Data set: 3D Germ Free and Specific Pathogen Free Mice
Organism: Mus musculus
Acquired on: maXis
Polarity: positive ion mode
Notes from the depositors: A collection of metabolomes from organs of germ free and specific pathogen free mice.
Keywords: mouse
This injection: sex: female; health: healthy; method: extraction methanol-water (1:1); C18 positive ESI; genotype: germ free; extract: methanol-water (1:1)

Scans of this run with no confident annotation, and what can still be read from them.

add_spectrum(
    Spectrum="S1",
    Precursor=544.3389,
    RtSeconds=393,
    peaks={86.1002: 106, 99.0453: 71, 129.0510: 69, 131.0837: 62, 142.9501: 61, 173.0225: 128, 184.0736: (1000, "C5H15NO4P+"), 184.9847: (75, "C3H6O7P+"), 243.2228: 80, 287.2337: 97, 336.8668: 90, 361.1579: 59, 411.1072: 78, 504.6982: 87}
)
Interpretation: Tentatively the lipid LPC 20:4 (C28H50NO7P, [M+H]+).

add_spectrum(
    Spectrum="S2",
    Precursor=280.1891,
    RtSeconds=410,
    peaks={110.0662: 113, 110.0981: 173, 117.0697: (198, "C9H9+"), 121.0297: 98, 149.0245: 410, 150.0918: (262, "C9H12NO+"), 151.0967: 150, 152.1071: (124, "C9H14NO+"), 194.0801: (240, "C10H12NO3+"), 195.0895: (268, "C10H13NO3+•"), 224.1279: (1000, "C12H18NO3+"), 225.1340: 224, 265.2266: 104, 280.1895: (300, "C16H26NO3+ precursor")}
)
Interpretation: Tentative composition C16H26NO3+.

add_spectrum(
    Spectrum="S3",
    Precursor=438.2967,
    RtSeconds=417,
    peaks={99.0811: (74, "C6H11O+"), 109.1063: 78, 142.0203: 84, 155.0437: 77, 175.7962: 89, 241.0859: 78, 266.2853: (1000, "C18H36N+"), 267.0823: 81, 267.2876: 175, 284.2941: (349, "C18H38NO+"), 285.3428: 106, 350.0632: 81, 389.2705: 94, 409.2160: 81}
)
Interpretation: Tentatively the lipid LPE O-16:1 (C21H44NO6P, [M+H]+).

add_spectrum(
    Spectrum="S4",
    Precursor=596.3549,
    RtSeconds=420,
    peaks={95.0933: 111, 98.9879: 119, 124.9997: (79, "C2H6O4P+"), 159.0716: 79, 161.1392: 93, 167.0466: (82, "C5H12O4P+"), 184.0735: (1000, "C5H15NO4P+"), 185.0791: 93, 261.0799: 97, 313.2806: 107, 410.2372: 82, 455.1527: 81, 518.3747: 81, 538.1248: 81}
)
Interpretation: Likely the lipid PC 20:1;O2 (C28H54NO10P, [M+H]+).

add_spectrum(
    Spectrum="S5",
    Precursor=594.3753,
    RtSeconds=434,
    peaks={86.0965: (102, "C5H12N+"), 98.9920: 86, 107.0838: 89, 115.0645: 83, 184.0747: (1000, "C12H10NO+"), 209.1279: 83, 286.8791: 74, 311.8857: 70, 317.1561: 97, 317.2116: (152, "C20H29O3+"), 318.2149: 73, 350.2340: 77, 385.1434: 82, 387.7225: 74}
)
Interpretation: Tentatively the lipid PC 21:1;O (C29H56NO9P, [M+H]+). This scan alone may not settle the call.

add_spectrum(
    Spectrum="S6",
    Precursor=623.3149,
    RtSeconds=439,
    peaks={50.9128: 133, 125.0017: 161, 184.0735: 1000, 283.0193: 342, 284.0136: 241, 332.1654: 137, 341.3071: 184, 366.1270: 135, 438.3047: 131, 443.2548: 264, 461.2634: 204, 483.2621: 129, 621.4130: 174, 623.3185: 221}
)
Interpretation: Precursor loses C6H10O5 to 461.2634, C6H12O6 to 443.2548.

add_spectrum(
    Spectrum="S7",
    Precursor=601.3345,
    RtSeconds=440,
    peaks={98.9838: (175, "H4O4P+"), 109.0362: 100, 109.1027: 115, 123.1198: 97, 139.1116: (105, "C9H15O+"), 149.1330: (113, "C11H17+"), 155.0105: (190, "C3H8O5P+"), 256.8824: 97, 268.2587: 121, 291.2585: 128, 341.3056: (1000, "C21H41O3+"), 342.3053: 169, 373.9161: 97, 423.1481: 110}
)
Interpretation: Likely the lipid LPI 18:0 (C27H53O12P, [M+H]+).

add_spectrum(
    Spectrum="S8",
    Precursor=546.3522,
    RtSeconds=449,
    peaks={81.0713: 168, 101.0635: 93, 104.1075: (468, "C5H14NO+"), 146.9834: (410, "C4H4O4P+"), 181.0023: 104, 184.0728: 154, 265.1393: 97, 341.3064: (309, "C21H41O3+"), 342.3109: 111, 443.2483: 154, 461.2502: 123, 487.2810: (1000, "C23H45NaO7P+"), 488.2806: 419, 546.3485: (198, "C26H54NNaO7P+ precursor")}
)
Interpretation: Tentatively the lipid LPC 18:0 (C26H54NO7P, [M+Na]+).

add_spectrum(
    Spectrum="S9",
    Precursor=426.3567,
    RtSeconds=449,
    peaks={85.0312: 74, 85.1026: 61, 111.0507: 72, 139.1118: (96, "C9H15O+"), 149.0811: (76, "C6H13O4+"), 195.1457: 60, 223.8728: 59, 241.1502: 59, 242.2906: 59, 324.3245: (1000, "C21H42NO+"), 325.3284: 272, 353.2070: 59, 386.2243: 121, 426.3576: (135, "C25H48NO4+ precursor")}
)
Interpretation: Tentative composition C25H48NO4+.

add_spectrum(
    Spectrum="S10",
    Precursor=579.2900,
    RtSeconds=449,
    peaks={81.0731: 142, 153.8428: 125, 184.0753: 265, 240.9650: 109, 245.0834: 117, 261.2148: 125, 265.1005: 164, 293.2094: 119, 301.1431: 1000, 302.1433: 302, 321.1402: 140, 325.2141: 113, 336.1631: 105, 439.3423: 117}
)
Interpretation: Tentative composition C32H44NaO8+. This scan alone may not settle the call. Some main peaks are unassigned, so the spectrum may be mixed.

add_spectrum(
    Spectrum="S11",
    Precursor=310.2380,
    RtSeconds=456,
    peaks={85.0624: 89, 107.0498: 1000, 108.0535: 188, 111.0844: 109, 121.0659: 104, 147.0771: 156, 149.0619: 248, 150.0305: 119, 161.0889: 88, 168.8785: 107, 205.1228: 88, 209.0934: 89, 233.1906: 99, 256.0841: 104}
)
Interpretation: Tentative composition C18H32NO3+.

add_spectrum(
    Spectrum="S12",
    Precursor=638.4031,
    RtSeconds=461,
    peaks={86.1086: 86, 125.0041: 81, 146.9853: 82, 169.1082: 97, 184.0744: (1000, "C5H15NO4P+"), 185.0801: 175, 187.1077: 81, 221.0236: 82, 296.0517: (90, "C9H15NO8P+"), 311.2642: 93, 313.2047: (114, "C20H27NO2+•"), 319.2265: (82, "C20H31O3+"), 341.3047: (83, "C21H41O3+"), 347.2230: (102, "C21H31O4+")}
)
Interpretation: Tentatively the lipid PS 25:0 (C31H60NO10P, [M+H]+).

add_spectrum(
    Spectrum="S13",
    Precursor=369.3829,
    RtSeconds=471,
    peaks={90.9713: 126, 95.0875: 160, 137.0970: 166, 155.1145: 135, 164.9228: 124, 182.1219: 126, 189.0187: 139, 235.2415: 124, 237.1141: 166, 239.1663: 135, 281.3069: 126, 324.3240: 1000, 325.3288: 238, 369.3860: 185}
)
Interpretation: Tentative composition C23H49N2O+.

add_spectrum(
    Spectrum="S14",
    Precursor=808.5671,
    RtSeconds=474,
    peaks={125.0019: 141, 153.0966: 70, 184.0731: (1000, "C5H15NO4P+"), 185.0744: 119, 240.1294: 72, 297.2464: 69, 374.2200: 68, 413.1732: 76, 446.1515: 68, 537.4014: 106, 540.4048: (76, "C27H59NO7P+"), 690.4766: 68, 791.5605: 75, 808.5623: (269, "C42H83NO11P+ precursor")}
)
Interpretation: Ion C42H83NO11P+, likely [M+H]+ of C42H82NO11P; structure open. Likely class: Glycerophospholipids.
Possible structures (probability): CCCCCCCCCCCCCCCC(=O)OCC(COP(=O)([O-])OCC[N+](C)(C)C)OC(=O)CCCCCCCC1OOC(CCCCCCCC)O1 as [M+H]+, p=0.45 | CCCCCCCCCCCCCCCC(=O)OCC(COP(=O)(O)OCC[N+](C)(C)C)OC(=O)CCCCCCCC1OOOC1CCCCCCCC as [M]+, p=0.06 | other, p=0.49

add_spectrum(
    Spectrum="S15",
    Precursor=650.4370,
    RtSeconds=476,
    peaks={86.1013: 111, 93.0344: (87, "C6H5O+"), 125.0020: 91, 184.0719: (1000, "C9H12O4+•"), 185.0759: 77, 211.0929: 102, 234.8851: 77, 319.2285: (112, "C20H31O3+"), 321.2416: (136, "C20H33O3+"), 343.1754: 86, 351.2433: 82, 393.3083: 95, 614.4153: (85, "C33H61NO7P+"), 650.4412: (82, "C33H65NO9P+ precursor")}
)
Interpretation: Tentative composition C33H65NO9P+.

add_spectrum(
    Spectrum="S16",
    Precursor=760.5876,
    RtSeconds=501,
    peaks={70.9339: 120, 97.9740: 135, 125.0019: 96, 146.9853: 99, 177.1134: 94, 184.0739: (1000, "C5H15NO4P+"), 194.0779: 110, 243.2879: 98, 317.1592: 99, 367.3012: (130, "C26H39O+"), 407.2429: 103, 414.7669: 123, 482.4284: 103, 760.5767: (126, "C42H83NO8P+ precursor")}
)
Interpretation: Tentative composition C42H83NO8P+. Likely class: Glycerophospholipids.

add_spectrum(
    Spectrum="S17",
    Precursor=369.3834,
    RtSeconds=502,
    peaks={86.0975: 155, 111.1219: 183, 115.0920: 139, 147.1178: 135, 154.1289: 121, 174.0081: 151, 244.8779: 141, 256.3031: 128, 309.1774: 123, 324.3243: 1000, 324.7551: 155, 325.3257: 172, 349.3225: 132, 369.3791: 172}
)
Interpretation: Tentative composition C23H49N2O+. Some main peaks are unassigned, so the spectrum may be mixed.

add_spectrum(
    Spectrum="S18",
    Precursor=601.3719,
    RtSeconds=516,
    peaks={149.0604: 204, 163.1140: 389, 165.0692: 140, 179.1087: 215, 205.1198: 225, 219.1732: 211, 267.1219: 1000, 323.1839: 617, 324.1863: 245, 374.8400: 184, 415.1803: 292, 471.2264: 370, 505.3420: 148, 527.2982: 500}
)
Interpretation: Tentative composition C35H53O8+. This scan alone may not settle the call.

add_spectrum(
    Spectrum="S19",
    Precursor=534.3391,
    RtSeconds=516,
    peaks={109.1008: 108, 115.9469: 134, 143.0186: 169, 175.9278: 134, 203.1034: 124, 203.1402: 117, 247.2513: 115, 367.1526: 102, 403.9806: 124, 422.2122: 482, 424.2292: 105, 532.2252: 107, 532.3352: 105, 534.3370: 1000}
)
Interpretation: By mass alone: 109.1008 C8H13+.

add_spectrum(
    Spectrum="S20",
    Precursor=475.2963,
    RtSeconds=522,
    peaks={109.0965: 54, 167.1004: 56, 175.0559: 61, 219.1921: 67, 251.0457: (1000, "C12H12O4P+"), 252.0499: 123, 253.0445: 62, 307.1103: (571, "C16H20O4P+"), 307.1524: 92, 308.1133: 181, 363.1703: (411, "C20H28O4P+"), 364.1737: 83, 419.2365: (79, "C24H36O4P+"), 420.2379: 83}
)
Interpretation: Composition C28H44O4P+; not identified further. This scan alone may not settle the call.
Possible structures for C28H43O4P [M+H]+ (probability): CC(C)(C)CC(C)(C)c1ccc(OP(=O)(O)Oc2ccc(C(C)(C)CC(C)(C)C)cc2)cc1, p=0.16 | bis(4-tert-butylphenyl) 2-ethylhexyl phosphate, CCCCC(CC)COP(=O)(Oc1ccc(C(C)(C)C)cc1)Oc1ccc(C(C)(C)C)cc1, p=0.14 | bis(2,4-ditert-butylphenyl) hydrogen phosphate, CC(C)(C)c1ccc(OP(=O)(O)Oc2ccc(C(C)(C)C)cc2C(C)(C)C)c(C(C)(C)C)c1, p=0.06 | bis(4-octylphenyl) hydrogen phosphate, CCCCCCCCc1ccc(OP(=O)(O)Oc2ccc(CCCCCCCC)cc2)cc1, p=0.04 | other, p=0.60

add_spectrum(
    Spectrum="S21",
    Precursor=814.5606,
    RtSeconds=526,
    peaks={98.9862: 91, 125.0066: 91, 139.0746: (78, "C8H11O2+"), 184.0741: (1000, "C5H15NO4P+"), 185.0788: 108, 207.9989: 77, 225.0914: (73, "C15H13O2+"), 255.1753: (75, "C18H23O+"), 306.8965: 83, 457.2978: 74, 535.3212: 74, 641.5336: (75, "C38H73O7+"), 657.5018: (81, "C41H70O4P+"), 814.5644: (203, "C44H81NO10P+ precursor")}
)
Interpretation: Tentative composition C44H81NO10P+.
Possible structures for C44H82NO11P [M+H-H2O]+ (probability): p-isopgf2-pc, CCCCCCCCCCCCCCCC(=O)OCC(COP(=O)([O-])OCC[N+](C)(C)C)OC(=O)CCCC=CCC1C(O)CC(O)C1C=CC(O)CCCCC, p=0.13 | other, p=0.87

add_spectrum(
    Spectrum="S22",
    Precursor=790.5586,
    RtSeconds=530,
    peaks={86.0994: 87, 87.0278: 92, 104.1096: 87, 124.9998: (85, "C2H6O4P+"), 144.9727: 87, 184.0760: (1000, "C12H10NO+"), 185.0784: 286, 186.0749: (81, "C8H12NO4+"), 352.2728: 78, 391.2726: 86, 599.4347: 77, 605.5414: 151, 606.5530: 115, 790.5488: 183}
)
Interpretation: Likely the lipid PC 34:2;O2 (C42H80NO10P, [M+H]+).

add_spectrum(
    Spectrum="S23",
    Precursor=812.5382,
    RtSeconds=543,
    peaks={146.9845: (171, "C4H4O4P+"), 184.0746: (1000, "C12H10NO+"), 185.0728: 128, 537.3955: (252, "C31H56NO4P+•"), 538.3905: 153, 629.4724: 673, 629.5868: 167, 630.4730: 203, 753.4685: (524, "C39H71NaO10P+"), 753.5420: (131, "C41H79NaO8P+"), 754.4631: (207, "C38H70NNaO10P+"), 755.4670: (213, "C38H71NNaO10P+•"), 798.5695: 170, 812.5360: (834, "C42H80NNaO10P+ precursor")}
)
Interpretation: Tentative composition C42H80NNaO10P+.

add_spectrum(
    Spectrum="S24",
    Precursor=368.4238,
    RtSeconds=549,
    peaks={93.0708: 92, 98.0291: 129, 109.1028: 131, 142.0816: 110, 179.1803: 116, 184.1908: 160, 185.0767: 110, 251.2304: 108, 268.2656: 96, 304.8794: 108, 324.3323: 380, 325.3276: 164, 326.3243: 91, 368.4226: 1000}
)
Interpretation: Tentative composition C25H54N+. This scan alone may not settle the call. Some main peaks are unassigned, so the spectrum may be mixed.

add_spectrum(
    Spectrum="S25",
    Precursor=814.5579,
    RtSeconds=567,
    peaks={110.1018: 41, 124.9998: (51, "C2H6O4P+"), 146.9830: 71, 157.1246: 44, 165.0972: 49, 184.0746: (1000, "C12H10NO+"), 185.0773: 111, 300.8355: 44, 341.3051: (45, "C21H41O3+"), 449.3656: 42, 467.2510: 41, 674.5010: (45, "C40H68NO7+"), 798.5543: 48, 814.5635: (138, "C44H81NO10P+ precursor")}
)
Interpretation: Ion C44H81NO10P+, likely [M+H]+ of C44H80NO10P; structure open. Likely class: Glycerophospholipids.
Possible structures (probability): p-isopgf2-pc, CCCCCCCCCCCCCCCC(=O)OCC(COP(=O)([O-])OCC[N+](C)(C)C)OC(=O)CCCC=CCC1C(O)CC(O)C1C=CC(O)CCCCC as [M+H-H2O]+, p=0.04 | CCCCCCCCCCCCCCC=COCC(COP(=O)([O-])OCC[N+](C)(C)C)OC(=O)CCCC=CCC1C(O)CC(=O)C1C=CC(O)CCCCC as [M+H]+, p=0.03 | other, p=0.93

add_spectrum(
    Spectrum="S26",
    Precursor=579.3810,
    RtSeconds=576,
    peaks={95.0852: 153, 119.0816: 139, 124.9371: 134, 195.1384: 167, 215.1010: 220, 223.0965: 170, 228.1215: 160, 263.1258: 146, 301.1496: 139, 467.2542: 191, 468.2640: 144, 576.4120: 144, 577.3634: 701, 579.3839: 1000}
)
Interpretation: By mass alone: 119.0816 C4H11N2O2+, 95.0852 C7H11+.

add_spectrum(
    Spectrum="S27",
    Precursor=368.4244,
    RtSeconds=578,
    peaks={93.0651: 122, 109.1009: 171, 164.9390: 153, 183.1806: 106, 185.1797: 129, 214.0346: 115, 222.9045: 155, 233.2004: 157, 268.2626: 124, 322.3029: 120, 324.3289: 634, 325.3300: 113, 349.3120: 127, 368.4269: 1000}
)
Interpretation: Tentative composition C25H54N+. This scan alone may not settle the call. Some main peaks are unassigned, so the spectrum may be mixed.

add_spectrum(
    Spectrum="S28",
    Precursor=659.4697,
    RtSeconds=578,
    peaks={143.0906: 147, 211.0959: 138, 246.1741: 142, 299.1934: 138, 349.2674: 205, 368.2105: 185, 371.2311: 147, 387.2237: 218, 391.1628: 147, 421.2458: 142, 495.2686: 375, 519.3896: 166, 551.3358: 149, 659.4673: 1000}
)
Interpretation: Tentative composition C34H68NaO10+. Another ion of the same compound would help confirm this.

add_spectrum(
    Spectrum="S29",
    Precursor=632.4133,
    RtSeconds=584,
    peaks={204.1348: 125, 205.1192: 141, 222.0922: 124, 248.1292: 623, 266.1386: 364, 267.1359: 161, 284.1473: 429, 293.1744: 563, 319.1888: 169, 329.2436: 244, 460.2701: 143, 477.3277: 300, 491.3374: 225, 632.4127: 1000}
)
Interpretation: No annotation.
